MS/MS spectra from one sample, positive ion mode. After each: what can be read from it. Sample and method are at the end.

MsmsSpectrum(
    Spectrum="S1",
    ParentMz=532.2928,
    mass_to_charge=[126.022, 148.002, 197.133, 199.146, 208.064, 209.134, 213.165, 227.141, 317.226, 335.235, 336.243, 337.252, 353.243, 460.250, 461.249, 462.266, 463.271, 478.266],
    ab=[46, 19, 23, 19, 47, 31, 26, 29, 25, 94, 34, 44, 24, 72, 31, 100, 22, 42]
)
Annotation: Ion C26H46NO8S+, likely [M+H]+ of C26H45NO8S; structure open. Likely class: Steroids and steroid derivatives. Estimated probability 0.93. tR 4.0 min.
Chance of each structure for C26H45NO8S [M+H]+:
- 5% CC(CCC(=O)NCCS(=O)(=O)O)C1CCC2C3C(O)CC4C(O)C(O)CCC4(C)C3CC(O)C12C
- 4% CC(CCC(=O)NCCS(=O)(=O)O)C1CCC2C3C(O)C(O)C4CC(O)CCC4(C)C3CC(O)C12C (in silico)
- 4% CC(CCC(=O)NCCS(=O)(=O)O)C1CCC2(O)C3C(O)CC4CC(O)CC(O)C4(C)C3CCC12C
- 87% not listed
Fragment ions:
- 460.250 = C26H38NO4S+
- 337.252 = C24H33O+
- 335.235 = C24H31O+
- 317.226 = C24H29+
- 213.165 = C16H21+
- 209.134 = C16H17+
- 208.064 = C7H14NO4S+
- 197.133 = C15H17+
- 126.022 = C2H8NO3S+

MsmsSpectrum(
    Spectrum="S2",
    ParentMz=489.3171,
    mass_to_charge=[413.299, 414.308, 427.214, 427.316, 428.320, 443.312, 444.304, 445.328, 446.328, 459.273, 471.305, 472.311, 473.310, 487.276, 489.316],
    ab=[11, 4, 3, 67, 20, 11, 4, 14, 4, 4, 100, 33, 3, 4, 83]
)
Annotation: Ion C27H46NaO6+, likely [M+Na]+ of C27H46O6; structure open. Likely class: Steroids and steroid derivatives. Estimated probability 0.98. tR 5.2 min.
Chance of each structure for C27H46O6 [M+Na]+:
- 7% CC(CCC(O)C(C)C(=O)O)C1CCC2C3C(O)CC4CC(O)CCC4(C)C3CC(O)C12C
- 5% CC(CCCC(C)(O)C(=O)O)C1CCC2C3C(O)CC4CC(O)CCC4(C)C3CC(O)C12C
- 88% not listed
Fragment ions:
- 489.316 = C27H46NaO6+ precursor
- 471.305 = C27H44NaO5+
- 459.273 = C25H40NaO6+
- 445.328 = C26H46NaO4+
- 443.312 = C26H44NaO4+
- 427.316 = C26H44NaO3+
- 413.299 = C25H42NaO3+

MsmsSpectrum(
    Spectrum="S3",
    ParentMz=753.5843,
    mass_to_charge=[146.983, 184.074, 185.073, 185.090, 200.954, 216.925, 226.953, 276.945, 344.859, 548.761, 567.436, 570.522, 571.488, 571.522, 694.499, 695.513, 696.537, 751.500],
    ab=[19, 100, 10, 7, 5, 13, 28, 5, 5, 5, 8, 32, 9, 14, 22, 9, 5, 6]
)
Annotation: Ion formula probably C41H83N2NaO6P+. A better scan would help confirm this. Estimated probability 0.64. tR 8.6 min.
Fragment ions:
- 695.513 = C37H73N2NaO6P+
- 185.090 = C6H14N2NaO3+

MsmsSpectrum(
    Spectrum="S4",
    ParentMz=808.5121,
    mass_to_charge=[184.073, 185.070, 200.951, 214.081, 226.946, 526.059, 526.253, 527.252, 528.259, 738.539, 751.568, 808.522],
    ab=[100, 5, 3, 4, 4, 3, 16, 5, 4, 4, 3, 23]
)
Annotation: Tentatively the lipid PC 36:7;O2 (C44H74NO10P, [M+H]+). A better scan would help confirm this. Estimated probability 0.61. tR 8.5 min.
Fragment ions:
- 808.522 = C44H75NO10P+ precursor
- 526.253 = C26H41NO8P+
- 184.073 = C5H15NO4P+

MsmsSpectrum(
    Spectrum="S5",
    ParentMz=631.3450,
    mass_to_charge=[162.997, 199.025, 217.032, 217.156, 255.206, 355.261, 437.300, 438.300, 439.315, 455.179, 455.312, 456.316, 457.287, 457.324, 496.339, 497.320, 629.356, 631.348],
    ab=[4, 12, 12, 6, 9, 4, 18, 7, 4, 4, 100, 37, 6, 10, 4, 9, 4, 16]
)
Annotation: Ion C33H52NaO10+, likely [M+Na]+ of C33H52O10; structure open. Likely class: Steroids and steroid derivatives. Estimated probability 0.73. tR 5.2 min.
Fragment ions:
- 631.348 = C33H52NaO10+ precursor
- 497.320 = C29H46NaO5+
- 455.312 = C27H44NaO4+
- 439.315 = C27H44NaO3+
- 437.300 = C27H42NaO3+
- 217.156 = C13H22NaO+
- 217.032 = C6H10NaO7+
- 199.025 = C8H7O6+

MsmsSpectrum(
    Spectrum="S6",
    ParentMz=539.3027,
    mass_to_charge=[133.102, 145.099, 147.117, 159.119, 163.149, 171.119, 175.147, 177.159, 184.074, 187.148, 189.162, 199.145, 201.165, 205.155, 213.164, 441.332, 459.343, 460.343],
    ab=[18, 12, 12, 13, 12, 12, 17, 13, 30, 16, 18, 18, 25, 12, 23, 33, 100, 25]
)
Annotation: Low-mass fragments fit 163.149 C12H19+, 147.117 C11H15+, 133.102 C10H13+. tR 5.4 min.

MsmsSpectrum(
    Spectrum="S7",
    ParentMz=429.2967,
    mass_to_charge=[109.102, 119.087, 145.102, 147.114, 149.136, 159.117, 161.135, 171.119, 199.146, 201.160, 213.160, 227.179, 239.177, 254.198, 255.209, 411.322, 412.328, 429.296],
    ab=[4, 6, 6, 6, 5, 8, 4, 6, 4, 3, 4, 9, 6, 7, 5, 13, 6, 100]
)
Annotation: Low-mass fragments fit 159.117 C12H15+, 145.102 C11H13+, 109.102 C8H13+. tR 6.5 min.

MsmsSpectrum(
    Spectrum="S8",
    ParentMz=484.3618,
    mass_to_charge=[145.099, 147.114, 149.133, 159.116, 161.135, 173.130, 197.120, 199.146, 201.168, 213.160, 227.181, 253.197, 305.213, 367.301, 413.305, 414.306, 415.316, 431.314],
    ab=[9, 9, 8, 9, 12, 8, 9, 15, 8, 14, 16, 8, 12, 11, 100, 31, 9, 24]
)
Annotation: Ion formula probably C27H50NO6+. A better scan would help confirm this. Estimated probability 0.85. tR 5.2 min.
Chance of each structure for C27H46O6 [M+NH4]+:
- 11% CC(CCC(O)C(C)C(=O)O)C1CCC2C3C(O)CC4CC(O)CCC4(C)C3CC(O)C12C
- 5% CC(CC(O)CC(C)C1CCC2C3C(O)CC4CC(O)CCC4(C)C3CC(O)C12C)C(=O)O
- 5% CC(CCC(O)C(C)C1CCC2C3C(O)CC4CC(O)CCC4(C)C3CC(O)C12C)C(=O)O
- 4% CC(CCCC(C)C1CCC2C3C(O)C(O)C4CC(O)CCC4(C)C3CC(O)C12C)C(=O)O
- 4% COCCOC(=O)CCC(C)C1CCC2C3C(O)CC4CC(O)CCC4(C)C3CC(O)C12C
- 71% not listed
Fragment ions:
- 431.314 = C27H43O4+
- 413.305 = C27H41O3+
- 367.301 = C26H39O+
- 227.181 = C17H23+
- 159.116 = C12H15+
- 149.133 = C11H17+

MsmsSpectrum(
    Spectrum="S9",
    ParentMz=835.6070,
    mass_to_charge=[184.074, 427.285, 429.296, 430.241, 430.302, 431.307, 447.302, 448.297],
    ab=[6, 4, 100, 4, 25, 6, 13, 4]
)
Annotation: Ion formula probably C50H84NaO8+. Likely class: Steroids and steroid derivatives. Estimated probability 0.69. tR 6.5 min.

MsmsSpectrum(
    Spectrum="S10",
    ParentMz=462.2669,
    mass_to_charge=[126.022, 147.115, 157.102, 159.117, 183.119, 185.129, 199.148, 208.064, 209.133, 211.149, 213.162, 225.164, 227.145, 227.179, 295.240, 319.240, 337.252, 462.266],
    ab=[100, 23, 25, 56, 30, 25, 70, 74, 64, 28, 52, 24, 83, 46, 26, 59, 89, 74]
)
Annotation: Ion formula probably C26H40NO4S+. Estimated probability 0.64. tR 4.1 min.
Fragment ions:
- 462.266 = C26H40NO4S+ precursor
- 337.252 = C24H33O+
- 319.240 = C24H31+
- 295.240 = C22H31+
- 227.179 = C17H23+
- 227.145 = C13H23OS+
- 225.164 = C17H21+
- 213.162 = C16H21+
- 211.149 = C16H19+
- 209.133 = C16H17+
- 208.064 = C7H14NO4S+
- 199.148 = C15H19+
- 183.119 = C11H19S+
- 159.117 = C12H15+
- 157.102 = C12H13+
- 126.022 = C2H8NO3S+

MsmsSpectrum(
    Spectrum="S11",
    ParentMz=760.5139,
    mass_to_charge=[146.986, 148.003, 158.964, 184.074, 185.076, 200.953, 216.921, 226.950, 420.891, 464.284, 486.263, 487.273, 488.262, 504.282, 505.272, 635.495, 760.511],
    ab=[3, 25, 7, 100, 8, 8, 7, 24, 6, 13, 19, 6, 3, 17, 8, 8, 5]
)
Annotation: Tentatively the lipid PS 34:2 (C40H74NO10P, [M+H]+). Estimated probability 0.65. tR 8.5 min.
Fragment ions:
- 760.511 = C40H75NO10P+ precursor
- 486.263 = C24H41NO7P+
- 184.074 = C5H15NO4P+

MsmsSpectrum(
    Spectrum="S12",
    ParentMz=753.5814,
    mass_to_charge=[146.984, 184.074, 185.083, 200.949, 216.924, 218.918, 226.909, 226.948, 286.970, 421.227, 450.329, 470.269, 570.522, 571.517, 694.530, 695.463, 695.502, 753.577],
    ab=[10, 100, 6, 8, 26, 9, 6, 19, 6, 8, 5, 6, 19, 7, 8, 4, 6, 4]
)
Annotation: Ion formula probably C41H83N2NaO6P+. A better scan would help confirm this. Estimated probability 0.76. tR 8.8 min.
Fragment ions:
- 146.984 = C4H4O4P+

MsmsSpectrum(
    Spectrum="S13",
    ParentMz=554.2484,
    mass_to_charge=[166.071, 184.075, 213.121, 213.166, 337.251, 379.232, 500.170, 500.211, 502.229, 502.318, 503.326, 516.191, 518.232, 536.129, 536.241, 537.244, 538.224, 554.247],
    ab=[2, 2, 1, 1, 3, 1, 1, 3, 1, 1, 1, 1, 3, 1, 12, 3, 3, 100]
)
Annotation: Ion formula probably C29H36N3O8+. A better scan would help confirm this. Estimated probability 0.75. tR 4.2 min.
Fragment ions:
- 554.247 = C29H36N3O8+ precursor
- 536.241 = C29H34N3O7+
- 518.232 = C29H32N3O6+
- 213.166 = C16H21+
- 184.075 = C12H10NO+
- 166.071 = C5H12NO5+

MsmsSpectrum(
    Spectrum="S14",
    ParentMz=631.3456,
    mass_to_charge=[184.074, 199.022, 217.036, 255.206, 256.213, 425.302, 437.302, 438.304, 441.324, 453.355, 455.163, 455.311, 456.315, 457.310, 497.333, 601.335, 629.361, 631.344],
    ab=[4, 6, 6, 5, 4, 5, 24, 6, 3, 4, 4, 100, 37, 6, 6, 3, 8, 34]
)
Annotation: Ion formula probably C33H52NaO10+. Estimated probability 0.80. tR 5.5 min.
Fragment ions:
- 631.344 = C33H52NaO10+ precursor
- 455.311 = C27H44NaO4+
- 199.022 = C6H8NaO6+

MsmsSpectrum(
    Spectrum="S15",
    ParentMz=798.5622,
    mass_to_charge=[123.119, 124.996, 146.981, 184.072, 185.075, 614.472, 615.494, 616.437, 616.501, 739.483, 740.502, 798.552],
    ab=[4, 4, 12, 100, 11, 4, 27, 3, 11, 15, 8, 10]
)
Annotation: Ion C44H81NO9P+, likely [M+H]+ of C44H80NO9P; structure open. A better scan would help confirm this. Estimated probability 0.70. tR 8.5 min.
Fragment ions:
- 184.072 = C5H15NO4P+

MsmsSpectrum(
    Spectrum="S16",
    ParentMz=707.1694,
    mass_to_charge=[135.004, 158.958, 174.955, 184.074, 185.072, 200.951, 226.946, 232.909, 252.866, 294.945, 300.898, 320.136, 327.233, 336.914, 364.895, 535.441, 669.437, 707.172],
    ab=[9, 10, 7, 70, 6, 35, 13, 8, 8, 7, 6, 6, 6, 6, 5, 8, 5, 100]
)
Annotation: Reads as siloxane background ion. A better scan would help confirm this. Estimated probability 0.93. tR 8.6 min.

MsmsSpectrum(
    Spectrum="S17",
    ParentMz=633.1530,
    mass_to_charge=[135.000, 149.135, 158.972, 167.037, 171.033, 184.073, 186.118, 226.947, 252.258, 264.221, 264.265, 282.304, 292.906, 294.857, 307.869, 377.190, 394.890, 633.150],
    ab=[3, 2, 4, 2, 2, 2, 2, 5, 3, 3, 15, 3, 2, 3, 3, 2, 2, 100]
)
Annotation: Reads as siloxane background ion. A better scan would help confirm this. Estimated probability 0.87. tR 8.2 min.

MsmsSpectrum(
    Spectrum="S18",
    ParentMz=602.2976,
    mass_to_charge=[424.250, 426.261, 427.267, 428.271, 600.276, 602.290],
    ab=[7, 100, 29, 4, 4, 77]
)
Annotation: Tentative formulas, best first: C32H44NO10+, score 0.09. tR 2.9 min.

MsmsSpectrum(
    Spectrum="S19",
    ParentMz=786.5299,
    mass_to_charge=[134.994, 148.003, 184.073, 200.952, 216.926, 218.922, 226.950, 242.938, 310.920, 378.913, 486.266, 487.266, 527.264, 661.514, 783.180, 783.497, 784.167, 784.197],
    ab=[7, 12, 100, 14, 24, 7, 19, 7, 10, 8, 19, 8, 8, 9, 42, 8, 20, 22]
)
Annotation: Ion formula probably C42H77NO10P+. Estimated probability 0.59. tR 9.0 min.
Fragment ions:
- 661.514 = C37H74O7P+
- 487.266 = C21H44O10P+
- 184.073 = C5H15NO4P+

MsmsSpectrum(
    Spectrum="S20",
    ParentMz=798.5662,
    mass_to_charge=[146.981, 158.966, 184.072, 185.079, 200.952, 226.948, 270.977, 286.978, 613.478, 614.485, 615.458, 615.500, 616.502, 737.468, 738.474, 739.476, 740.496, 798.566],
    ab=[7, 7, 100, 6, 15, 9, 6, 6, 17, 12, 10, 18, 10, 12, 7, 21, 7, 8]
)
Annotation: Ion formula probably C44H81NO9P+. Estimated probability 0.76. tR 8.7 min.
Fragment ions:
- 798.566 = C44H81NO9P+ precursor
- 615.500 = C39H67O5+

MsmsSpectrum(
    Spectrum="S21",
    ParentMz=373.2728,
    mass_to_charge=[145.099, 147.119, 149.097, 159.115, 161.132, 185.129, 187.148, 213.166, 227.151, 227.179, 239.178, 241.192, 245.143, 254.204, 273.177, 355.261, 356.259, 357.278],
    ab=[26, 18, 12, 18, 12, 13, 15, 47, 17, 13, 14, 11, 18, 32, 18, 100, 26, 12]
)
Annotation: Ion formula C24H37O3+; adduct and structure open. tR 5.7 min.

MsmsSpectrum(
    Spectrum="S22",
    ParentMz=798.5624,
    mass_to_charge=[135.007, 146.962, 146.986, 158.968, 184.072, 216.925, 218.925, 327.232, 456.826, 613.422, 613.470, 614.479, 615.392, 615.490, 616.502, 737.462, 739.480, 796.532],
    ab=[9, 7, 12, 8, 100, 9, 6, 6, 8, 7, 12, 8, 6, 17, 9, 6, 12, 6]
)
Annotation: Probably PC 36:4;O, C44H80NO9P, as [M+H]+. Estimated probability 0.79. tR 8.7 min.
Fragment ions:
- 615.490 = C39H68O3P+
- 613.422 = C34H62O7P+
- 184.072 = C5H15NO4P+
- 158.968 = CH4O7P+

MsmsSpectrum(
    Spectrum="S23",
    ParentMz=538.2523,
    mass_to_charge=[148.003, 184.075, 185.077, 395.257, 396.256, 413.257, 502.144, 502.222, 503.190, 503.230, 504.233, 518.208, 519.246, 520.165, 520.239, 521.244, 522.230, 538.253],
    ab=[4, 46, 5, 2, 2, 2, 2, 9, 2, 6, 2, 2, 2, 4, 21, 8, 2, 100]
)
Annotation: Tentative formulas, best first: C30H34F2N3O4+, score 0.17. tR 4.8 min.

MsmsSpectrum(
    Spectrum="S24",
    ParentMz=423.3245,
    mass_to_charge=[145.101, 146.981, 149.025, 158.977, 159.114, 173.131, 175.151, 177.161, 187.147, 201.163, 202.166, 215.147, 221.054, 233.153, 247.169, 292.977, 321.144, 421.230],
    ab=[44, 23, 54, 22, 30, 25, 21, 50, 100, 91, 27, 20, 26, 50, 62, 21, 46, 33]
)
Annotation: Ion formula C29H43O2+; adduct and structure open. A better scan would help confirm this. Some main peaks are unassigned, so the spectrum may be mixed. tR 7.4 min.

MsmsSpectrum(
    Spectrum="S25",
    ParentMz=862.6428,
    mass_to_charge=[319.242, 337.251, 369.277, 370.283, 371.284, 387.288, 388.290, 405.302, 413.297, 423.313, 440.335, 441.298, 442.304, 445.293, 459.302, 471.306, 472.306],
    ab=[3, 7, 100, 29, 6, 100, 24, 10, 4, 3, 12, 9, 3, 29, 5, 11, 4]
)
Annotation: Ion formula probably C50H88NO10+. This ion alone may not settle the call. Estimated probability 0.61. tR 5.7 min.
Fragment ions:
- 472.306 = C28H42NO5+
- 471.306 = C36H39+
- 459.302 = C35H39+
- 441.298 = C28H41O4+
- 405.302 = C25H41O4+
- 387.288 = C25H39O3+
- 369.277 = C25H37O2+
- 337.251 = C24H33O+

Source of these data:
Source given for the study: animalia
Mass spectrometer: maXis
Preparation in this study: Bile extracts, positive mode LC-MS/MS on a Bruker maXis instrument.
This injection: method: positive mode LC-MS/MS, maXis; material: bile
Title: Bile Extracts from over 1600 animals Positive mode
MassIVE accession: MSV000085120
